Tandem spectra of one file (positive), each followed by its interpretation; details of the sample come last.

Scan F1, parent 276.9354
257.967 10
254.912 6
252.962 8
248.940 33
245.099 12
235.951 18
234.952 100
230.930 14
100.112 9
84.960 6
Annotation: Likely inorganic or metal-containing ion. Estimated probability 0.80. Elutes at 1.8 min.

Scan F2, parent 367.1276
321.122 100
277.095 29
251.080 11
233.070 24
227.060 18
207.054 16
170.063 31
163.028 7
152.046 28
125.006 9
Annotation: Tentative formulas, best first: C12H23N4O7S+ (score 0.20, explains 80%). Neutral losses: CH2O2 to 321.122. By mass alone: 152.046 C6H6N3O2+. Elutes at 1.6 min.

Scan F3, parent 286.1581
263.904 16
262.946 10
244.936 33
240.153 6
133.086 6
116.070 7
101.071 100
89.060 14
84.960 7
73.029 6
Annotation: Likely formula C13H23N3O2S ([M+H]+, ion C13H24N3O2S+). A better scan would help confirm this. Estimated probability 0.91. Elutes at 1.8 min.
Assigned peaks: 73.029: C3H5O2+; 101.071: C4H9N2O+; 116.070: C5H10NO2+; 240.153: C12H22N3S+ (CH2O2 lost)
Candidates for C13H23N3O2S [M+H]+, with the chance of each: CNC(C=O)NCCSCc1ccc(CN(C)C)o1: 7%; CN(C)Cc1ccc(CSCCNC(=O)N(C)C)o1 (in silico): 6%; other: 87%

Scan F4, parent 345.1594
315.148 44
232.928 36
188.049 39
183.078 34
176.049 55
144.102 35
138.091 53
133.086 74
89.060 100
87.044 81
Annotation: Ion formula probably C14H25N4O4S+. Another ion of the same compound would help confirm this. Estimated probability 0.53. Elutes at 1.9 min.
Assigned peaks: 87.044: C4H7O2+; 138.091: C8H12NO+; 144.102: C7H14NO2+; 315.148: C13H23N4O3S+ (CH2O lost)

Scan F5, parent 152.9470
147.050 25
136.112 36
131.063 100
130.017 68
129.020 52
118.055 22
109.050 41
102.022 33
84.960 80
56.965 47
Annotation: No annotation. Elutes at 1.6 min.

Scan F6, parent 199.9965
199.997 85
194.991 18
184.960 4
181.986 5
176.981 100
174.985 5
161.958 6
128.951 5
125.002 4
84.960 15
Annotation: Likely inorganic or metal-containing ion. Estimated probability 0.80. Elutes at 1.7 min.

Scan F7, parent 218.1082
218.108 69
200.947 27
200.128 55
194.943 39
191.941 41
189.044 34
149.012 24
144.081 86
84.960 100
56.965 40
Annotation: Unassigned. Elutes at 1.8 min.

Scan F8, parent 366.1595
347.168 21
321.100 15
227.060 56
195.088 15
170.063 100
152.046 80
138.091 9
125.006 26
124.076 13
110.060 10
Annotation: Tentative formulas, best first: C16H24N5O3S+ (score 0.13, explains 80%). By mass alone: 152.046 C6H6N3O2+, 138.091 C8H12NO+, 124.076 C7H10NO+, 110.060 C6H8NO+. Elutes at 1.9 min.

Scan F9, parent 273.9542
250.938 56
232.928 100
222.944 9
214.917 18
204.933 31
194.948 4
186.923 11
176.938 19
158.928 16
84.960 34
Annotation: Likely inorganic or metal-containing ion. Estimated probability 0.80. Elutes at 1.8 min.

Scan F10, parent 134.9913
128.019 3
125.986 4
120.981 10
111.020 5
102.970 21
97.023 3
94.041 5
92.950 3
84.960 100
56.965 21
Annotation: Likely inorganic or metal-containing ion. A better scan would help confirm this. Estimated probability 0.78. Elutes at 1.6 min.

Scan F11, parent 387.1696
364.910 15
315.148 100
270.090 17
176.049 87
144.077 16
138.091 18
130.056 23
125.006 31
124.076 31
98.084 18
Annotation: Tentative formulas, best first: C16H27N4O5S+ (score 0.13, explains 84%). By mass alone: 144.077 C5H10N3O2+, 138.091 C8H12NO+, 124.076 C7H10NO+. Elutes at 1.6 min.

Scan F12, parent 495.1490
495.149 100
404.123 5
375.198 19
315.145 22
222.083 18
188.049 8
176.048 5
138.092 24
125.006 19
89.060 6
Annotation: Ion formula probably C21H28NaO12+. A better scan would help confirm this. Elutes at 1.8 min.

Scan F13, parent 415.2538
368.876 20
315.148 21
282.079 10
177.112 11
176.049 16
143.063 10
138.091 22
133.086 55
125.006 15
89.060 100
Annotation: Likely Nonaethylene glycol, OCCOCCOCCOCCOCCOCCOCCOCCOCCO (C18H38O10, [M+H]+). Estimated probability 0.82. Elutes at 1.7 min.
Assigned peaks: 89.060: C4H9O2+ (*CCOCCO); 177.112: C8H17O4+ (*CCOCCOCCOCCO)
Candidates for C18H38O10 [M+H]+, with the chance of each: Nonaethylene glycol, OCCOCCOCCOCCOCCOCCOCCOCCOCCO: 82%; other: 18%

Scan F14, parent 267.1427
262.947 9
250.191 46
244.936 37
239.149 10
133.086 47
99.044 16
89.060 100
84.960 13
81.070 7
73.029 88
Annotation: Likely formula C11H22O7 ([M+H]+, ion C11H23O7+). Estimated probability 0.85. Elutes at 1.8 min.
Assigned peaks: 73.029: C3H5O2+; 81.070: C6H9+; 89.060: C4H9O2+; 99.044: C5H7O2+; 239.149: C10H23O6+ (CO lost)
Candidates for C11H22O7 [M+H]+, with the chance of each: O=COCCOCCOCCOCCOCCO (in silico): 16%; other: 84%

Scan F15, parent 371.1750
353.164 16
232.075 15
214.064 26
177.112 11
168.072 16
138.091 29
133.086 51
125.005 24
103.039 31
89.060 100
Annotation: Likely formula C16H26N4O4S ([M+H]+, ion C16H27N4O4S+). Class: Organonitrogen compounds. A better scan would help confirm this. Estimated probability 0.85. Elutes at 1.8 min.
Assigned peaks: 103.039: C4H7O3+; 125.005: C6H5OS+; 138.091: C8H12NO+; 168.072: C8H12N2S+•; 214.064: C8H12N3O2S+; 232.075: C8H14N3O3S+; 353.164: C16H25N4O3S+ (H2O lost)

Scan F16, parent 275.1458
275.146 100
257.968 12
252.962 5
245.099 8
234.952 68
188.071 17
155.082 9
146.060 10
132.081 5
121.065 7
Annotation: Likely inorganic or metal-containing ion. Estimated probability 0.80. Elutes at 1.9 min.

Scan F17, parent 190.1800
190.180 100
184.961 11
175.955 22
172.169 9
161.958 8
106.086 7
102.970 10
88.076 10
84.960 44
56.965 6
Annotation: Ion formula probably C10H24NO2+. Elutes at 1.8 min.

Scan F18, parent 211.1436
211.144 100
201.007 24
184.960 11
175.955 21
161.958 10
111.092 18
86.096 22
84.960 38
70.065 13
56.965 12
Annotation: Composition C11H19N2O2+; not identified further. Elutes at 1.7 min.

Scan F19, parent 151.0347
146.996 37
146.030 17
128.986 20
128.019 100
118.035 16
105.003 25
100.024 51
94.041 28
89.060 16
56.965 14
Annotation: Likely magnesium adduct ion: MgC5H7N2O2+. Estimated probability 0.69. Elutes at 1.8 min.

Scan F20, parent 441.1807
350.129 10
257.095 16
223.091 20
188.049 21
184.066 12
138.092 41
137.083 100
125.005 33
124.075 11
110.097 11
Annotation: By mass alone: 138.092 C8H12NO+, 124.075 C7H10NO+, 110.097 C7H12N+. Elutes at 1.8 min.

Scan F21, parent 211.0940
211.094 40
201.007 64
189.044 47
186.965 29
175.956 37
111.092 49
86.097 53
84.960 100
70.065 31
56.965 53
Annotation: By mass alone: 70.065 C4H8N+. Commonly read as 70.065 (proline immonium), though other structures fit. Elutes at 1.8 min.

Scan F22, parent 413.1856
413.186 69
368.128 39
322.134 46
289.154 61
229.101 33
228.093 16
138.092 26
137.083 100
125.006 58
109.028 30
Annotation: Neutral losses: C2H7N to 368.128. By mass alone: 138.092 C8H12NO+, 109.028 C6H5O2+. Elutes at 1.8 min.

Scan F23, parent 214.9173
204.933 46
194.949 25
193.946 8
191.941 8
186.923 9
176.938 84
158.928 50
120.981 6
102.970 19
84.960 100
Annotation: Likely inorganic or metal-containing ion. Estimated probability 0.80. Elutes at 1.7 min.

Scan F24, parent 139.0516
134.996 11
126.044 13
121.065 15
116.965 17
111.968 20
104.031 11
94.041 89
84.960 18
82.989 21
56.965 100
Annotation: Neutral losses: C4H8 to 82.989. Elutes at 1.6 min.

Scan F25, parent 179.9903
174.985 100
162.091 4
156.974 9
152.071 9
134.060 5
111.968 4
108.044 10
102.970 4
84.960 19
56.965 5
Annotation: Unassigned. Elutes at 1.9 min.

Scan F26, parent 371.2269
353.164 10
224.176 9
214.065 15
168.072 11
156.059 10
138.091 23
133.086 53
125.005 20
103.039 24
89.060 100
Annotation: Ion formula probably C16H35O9+. Estimated probability 0.83. Elutes at 1.8 min.
Assigned peaks: 89.060: C4H9O2+; 103.039: C4H7O3+

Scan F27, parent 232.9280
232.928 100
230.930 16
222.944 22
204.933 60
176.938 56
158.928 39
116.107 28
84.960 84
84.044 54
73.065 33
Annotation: Neutral losses: CO to 204.933, C2H2O3 to 158.928. Elutes at 1.9 min.

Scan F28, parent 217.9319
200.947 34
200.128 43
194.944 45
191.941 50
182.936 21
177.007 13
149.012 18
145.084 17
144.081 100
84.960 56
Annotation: Likely inorganic or metal-containing ion. Estimated probability 0.80. Elutes at 1.5 min.

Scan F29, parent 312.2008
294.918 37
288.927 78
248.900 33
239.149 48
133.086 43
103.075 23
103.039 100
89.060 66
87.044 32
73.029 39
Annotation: Likely formula C13H26O7 ([M+NH4]+, ion C13H30NO7+). A better scan would help confirm this. Estimated probability 0.88. Elutes at 1.9 min.
Assigned peaks: 73.029: C3H5O2+; 87.044: C4H7O2+; 89.060: C4H9O2+; 103.039: C4H7O3+; 103.075: C5H11O2+; 239.149: C10H23O6+ (C3H7NO lost)
Candidates for C13H26O7 [M+NH4]+, with the chance of each: CC(=O)COCCOCCOCCOCCOCCO: 19%; other: 81%

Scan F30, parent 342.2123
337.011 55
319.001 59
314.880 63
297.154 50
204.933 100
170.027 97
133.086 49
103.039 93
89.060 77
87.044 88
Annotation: Ion formula probably C14H32NO8+. Much of the strong signal is not assigned to this ion. Elutes at 1.9 min.

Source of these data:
Sample origin: Homo sapiens
Mass spectrometer: Q Exactive
Study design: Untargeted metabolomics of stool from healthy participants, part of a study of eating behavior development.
Sample metadata: extract: ethanol-water (9:1); material: stool; method: C18 RP-UHPLC, Q Exactive, positive mode; clinical group: healthy
Data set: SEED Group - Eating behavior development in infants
